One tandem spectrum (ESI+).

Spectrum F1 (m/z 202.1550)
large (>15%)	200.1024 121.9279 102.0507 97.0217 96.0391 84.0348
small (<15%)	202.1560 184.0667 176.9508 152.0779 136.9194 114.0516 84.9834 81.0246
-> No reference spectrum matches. No confident formula. tR 39 s.

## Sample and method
Source: Pseudo-nitzschia multistriata
Acquired on: impact HD
Run details: extract: methanol; C18 solid phase extraction; material: culture supernatant (exometabolome)
Dataset: Pseudo-nitzschia multistriata
